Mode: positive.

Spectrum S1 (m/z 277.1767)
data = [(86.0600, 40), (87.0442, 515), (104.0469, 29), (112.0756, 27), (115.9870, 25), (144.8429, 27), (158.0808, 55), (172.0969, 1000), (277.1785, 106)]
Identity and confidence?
Ion formula probably C12H25N2O5+. Confidence 0.90. Retention time: 3.9 min.
Peaks:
  277.1785: C12H25N2O5+ precursor
  172.0969: C8H14NO3+
  158.0808: C7H12NO3+
  87.0442: C4H7O2+
  86.0600: C4H8NO+

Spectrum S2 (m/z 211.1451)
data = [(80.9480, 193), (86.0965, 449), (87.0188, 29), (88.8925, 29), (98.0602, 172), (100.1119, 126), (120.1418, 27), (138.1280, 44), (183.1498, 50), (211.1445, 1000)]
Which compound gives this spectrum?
Ion C11H19N2O2+, likely [M+H]+ of C11H18N2O2; structure open. Confidence 0.85. Retention time: 3.9 min.
Peaks:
  211.1445: C11H19N2O2+ precursor
  183.1498: C10H19N2O+ loss of CO
  138.1280: C9H16N+ loss of C2H3NO2
  100.1119: C6H14N+
  98.0602: C5H8NO+
  87.0188: C2H3N2O2+
  86.0965: C5H12N+

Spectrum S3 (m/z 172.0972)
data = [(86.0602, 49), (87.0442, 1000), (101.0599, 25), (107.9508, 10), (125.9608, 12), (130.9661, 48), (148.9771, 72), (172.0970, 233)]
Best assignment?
Composition C8H14NO3+; not identified further. This scan alone may not settle the call. Confidence 0.97. Retention time: 4.0 min.
Peaks:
  172.0970: C8H14NO3+ precursor
  87.0442: C4H7O2+ loss of C4H7NO
  86.0602: C4H8NO+ loss of C4H6O2

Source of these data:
Species: Zea mays, Bacillus subtilis
Mass spectrometer: Q-Exactive
Study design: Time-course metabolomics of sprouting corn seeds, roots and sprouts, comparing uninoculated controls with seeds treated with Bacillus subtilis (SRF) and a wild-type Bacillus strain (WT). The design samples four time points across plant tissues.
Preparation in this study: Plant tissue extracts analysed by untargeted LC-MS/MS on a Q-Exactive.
Run details: time: time point T4; material: root
Project: Corn Time Laps II
Repository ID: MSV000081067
